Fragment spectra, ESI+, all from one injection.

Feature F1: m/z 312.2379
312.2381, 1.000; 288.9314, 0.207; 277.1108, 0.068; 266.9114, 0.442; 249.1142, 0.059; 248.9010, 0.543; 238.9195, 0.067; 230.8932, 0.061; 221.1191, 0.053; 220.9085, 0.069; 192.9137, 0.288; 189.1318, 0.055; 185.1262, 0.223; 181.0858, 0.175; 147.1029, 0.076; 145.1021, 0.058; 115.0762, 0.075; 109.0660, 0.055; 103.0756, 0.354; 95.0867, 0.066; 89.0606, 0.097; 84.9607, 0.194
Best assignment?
Ion formula probably C14H34NO6+. Some main peaks are unassigned, so the spectrum may be mixed. tR 131 s.

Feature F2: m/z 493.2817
493.2811, 1.000 precursor; 476.2631, 0.048; 465.2604, 0.029; 464.2586, 0.102 C27H34N3O4+; 450.2471, 0.073; 419.2015, 0.025; 322.1479, 0.025; 266.0938, 0.069 C15H12N3O2+; 265.0858, 0.424 C17H13O3+; 252.0759, 0.022; 251.0704, 0.160 C16H11O3+; 229.2030, 0.115 C11H25N4O+; 214.1946, 0.056; 212.1781, 0.027; 169.1359, 0.023; 155.1179, 0.211 C8H15N2O+; 120.0582, 0.082; 119.0494, 0.109 C8H7O+; 112.1134, 0.026 C7H14N+; 100.0769, 0.050 C5H10NO+; 98.0964, 0.106 C6H12N+; 84.0817, 0.052 C5H10N+
Annotation?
Tentatively O=C1C2c3cc(ccc3OC2c2ccc(O)cc2)C2CC(O)=NCCCN1CCCCNCCCN2 or a related isomer (C28H36N4O4, [M+H]+). tR 132 s.
Structure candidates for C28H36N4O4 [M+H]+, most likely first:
0.35 O=C1C2c3cc(ccc3OC2c2ccc(O)cc2)C2CC(O)=NCCCN1CCCCNCCCN2
0.12 O=C1CC2NCCCNCCCCN(CCCN1)C(=O)C=Cc1ccc(O)c(c1)Oc1ccc2cc1
0.11 O=C1CC2NCCCNCCCCN(CCCN1)C(=O)C1c3c(cccc32)OC1c1ccc(O)cc1
0.06 O=C1CC2NCCCCNCCCN(CCCN1)C(=O)C1c3cc2ccc3OC1c1ccc(O)cc1
0.36 other

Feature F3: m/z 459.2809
447.3525, 0.037; 324.8966, 0.034; 177.1148, 0.115; 140.0692, 0.051; 134.0906, 0.035; 133.0860, 0.550 C6H13O3+ from *CCOCCOCCO; 103.0400, 0.157 C4H7O3+; 89.0598, 1.000 C4H9O2+ from *CCOCCO; 87.0448, 0.079 C4H7O2+
Which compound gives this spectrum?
Likely decaethylene glycol, OCCOCCOCCOCCOCCOCCOCCOCCOCCOCCO (C20H42O11, [M+H]+). tR 132 s.
Structure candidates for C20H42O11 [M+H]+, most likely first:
0.90 decaethylene glycol, OCCOCCOCCOCCOCCOCCOCCOCCOCCOCCO
0.10 other

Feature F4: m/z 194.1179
194.1176, 1.000 precursor; 178.0500, 0.103; 177.0547, 0.017; 150.0549, 0.063 C8H8NO2+; 149.9615, 0.019; 136.0475, 0.049; 135.0441, 0.512 C8H7O2+; 131.9743, 0.050; 113.9638, 0.101; 109.9585, 0.023; 107.0493, 0.040 C7H7O+; 89.0598, 0.021
Which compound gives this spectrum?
Likely formula C11H15NO2 ([M+H]+, ion C11H16NO2+). tR 133 s.

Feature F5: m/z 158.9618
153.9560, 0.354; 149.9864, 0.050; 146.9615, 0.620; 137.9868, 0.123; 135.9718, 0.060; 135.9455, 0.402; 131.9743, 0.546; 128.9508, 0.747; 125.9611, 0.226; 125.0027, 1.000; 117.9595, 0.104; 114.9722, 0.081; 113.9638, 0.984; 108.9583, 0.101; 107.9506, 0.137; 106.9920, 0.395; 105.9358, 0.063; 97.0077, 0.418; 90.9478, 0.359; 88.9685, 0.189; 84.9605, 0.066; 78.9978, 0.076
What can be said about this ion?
Reads as inorganic or metal-containing ion. tR 133 s.

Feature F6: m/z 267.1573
267.1610, 1.000 precursor; 249.1513, 0.150; 231.1416, 0.054; 220.9096, 0.132; 205.1256, 0.097; 205.0879, 0.094; 191.1086, 0.094; 187.1138, 0.051; 177.0929, 0.069; 175.1136, 0.052; 175.0989, 0.054; 145.1019, 0.070 C11H13+; 136.0634, 0.102; 133.1025, 0.052 C10H13+; 131.0867, 0.051 C10H11+; 121.0654, 0.070 C8H9O+; 111.0816, 0.089 C7H11O+; 107.0864, 0.055 C8H11+; 103.0755, 0.385 C5H11O2+; 95.0863, 0.088 C7H11+; 87.0451, 0.154 C4H7O2+; 81.0706, 0.053 C6H9+
Best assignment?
Ion formula probably C15H23O4+. This scan alone may not settle the call. tR 133 s.

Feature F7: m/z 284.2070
284.2110, 0.042; 267.1801, 0.078 C12H27O6+; 165.0786, 0.052; 147.1018, 0.357 C7H15O3+ from *CCOCCOCCOC; 147.0654, 0.084 C6H11O4+; 129.0547, 0.157 C6H9O3+; 121.0649, 0.168 C8H9O+; 111.0442, 0.101 C6H7O2+; 104.0798, 0.055; 103.0754, 1.000 C5H11O2+ from *CCOCCOC; 103.0402, 0.045 C4H7O3+; 93.0708, 0.059 C7H9+; 89.0606, 0.042 C4H9O2+ from *COCCOC; 85.0286, 0.106 C4H5O2+; 83.0494, 0.135 C5H7O+
Best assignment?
Likely 2,5,8,11,14,17-Hexaoxaoctadecane, COCCOCCOCCOCCOCCOC (C12H26O6, [M+NH4]+). tR 134 s.
Structure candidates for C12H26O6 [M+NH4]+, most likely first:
0.75 2,5,8,11,14,17-Hexaoxaoctadecane, COCCOCCOCCOCCOCCOC
0.25 other

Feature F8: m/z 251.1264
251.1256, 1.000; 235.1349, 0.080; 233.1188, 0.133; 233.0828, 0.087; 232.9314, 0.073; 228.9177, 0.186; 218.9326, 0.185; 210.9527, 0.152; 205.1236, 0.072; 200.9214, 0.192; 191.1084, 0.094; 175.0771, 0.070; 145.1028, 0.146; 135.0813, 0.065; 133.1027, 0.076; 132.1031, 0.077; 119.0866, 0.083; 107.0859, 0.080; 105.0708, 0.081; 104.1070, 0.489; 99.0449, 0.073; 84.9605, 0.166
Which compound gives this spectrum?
Ion formula probably C14H19O4+. This scan alone may not settle the call. Some main peaks are unassigned, so the spectrum may be mixed. tR 134 s.

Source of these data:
Species: Zea mays
Mass spectrometer: Q-Exactive
Preparation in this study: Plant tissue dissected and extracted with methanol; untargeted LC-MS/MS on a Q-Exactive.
Extract: methanol
Treatment: untreated control
Material: corn plant tissue
Title: Corn-Bacillus Interaction V
Tags: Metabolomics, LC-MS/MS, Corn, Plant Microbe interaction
